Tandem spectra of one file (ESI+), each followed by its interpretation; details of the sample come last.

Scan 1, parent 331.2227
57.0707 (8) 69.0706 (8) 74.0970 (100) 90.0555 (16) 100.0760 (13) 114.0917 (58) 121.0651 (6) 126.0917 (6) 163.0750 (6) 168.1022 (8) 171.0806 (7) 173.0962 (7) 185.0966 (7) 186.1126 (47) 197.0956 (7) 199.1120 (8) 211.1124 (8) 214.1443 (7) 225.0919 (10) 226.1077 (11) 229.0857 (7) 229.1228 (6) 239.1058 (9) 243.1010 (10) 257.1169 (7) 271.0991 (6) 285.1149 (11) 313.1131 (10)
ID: C16H31N2O5+; most likely C16H30N2O5 as [M+H]+. No structure assigned. A better scan would help confirm this. (p = 0.78). RT 2.7 min.
Peak formulas, by exact mass: 214.1443 C11H20NO3+ | 199.1120 C14H15O+ | 186.1126 C9H16NO3+ | 185.0966 C13H13O+ | 173.0962 C12H13O+ | 171.0806 C12H11O+ | 168.1022 C9H14NO2+ | 163.0750 C10H11O2+ | 126.0917 C7H12NO+ | 121.0651 C8H9O+ | 114.0917 C6H12NO+ | 100.0760 C5H10NO+ | 90.0555 C3H8NO2+ | 74.0970 C4H12N+ | 69.0706 C5H9+ | 57.0707 C4H9+

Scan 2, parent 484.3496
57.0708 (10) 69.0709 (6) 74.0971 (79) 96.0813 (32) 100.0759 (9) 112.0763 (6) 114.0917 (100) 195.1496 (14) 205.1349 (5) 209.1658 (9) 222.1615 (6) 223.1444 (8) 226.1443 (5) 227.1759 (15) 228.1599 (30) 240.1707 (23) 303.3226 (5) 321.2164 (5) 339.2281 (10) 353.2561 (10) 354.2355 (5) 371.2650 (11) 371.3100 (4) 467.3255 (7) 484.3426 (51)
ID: By mass alone: 114.0917 C6H12NO+, 112.0763 C6H10NO+, 100.0759 C5H10NO+, 96.0813 C6H10N+, 74.0971 C4H12N+. RT 2.7 min.

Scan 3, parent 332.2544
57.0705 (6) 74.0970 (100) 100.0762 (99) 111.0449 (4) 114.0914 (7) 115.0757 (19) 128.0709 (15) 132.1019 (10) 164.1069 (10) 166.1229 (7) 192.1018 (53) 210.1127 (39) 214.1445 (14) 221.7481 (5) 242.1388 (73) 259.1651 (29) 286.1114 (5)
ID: By mass alone: 166.1229 C10H16NO+, 132.1019 C6H14NO2+, 128.0709 C6H10NO2+, 115.0757 C6H11O2+, 114.0914 C6H12NO+, 100.0762 C5H10NO+, 74.0970 C4H12N+, 57.0705 C4H9+. Candidate ion formulas, none certain: C16H34N3O4+ 0.33. RT 2.7 min.

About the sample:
Source given for the study: environmental samples
Mass spectrometer: Q Exactive HF
Preparation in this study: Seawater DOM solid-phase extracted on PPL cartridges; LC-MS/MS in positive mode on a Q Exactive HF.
Material: seawater dissolved organic matter
Setting: incubation experiment E1
Extract: PPL solid-phase extraction
Method: LC-MS/MS positive mode, Q Exactive HF
Dataset: LC-MS/MS based non-targeted metabolomics from PPL solid-phase-extracted DOM from EXPORTS
Keywords: DOM, LC-MS/MS
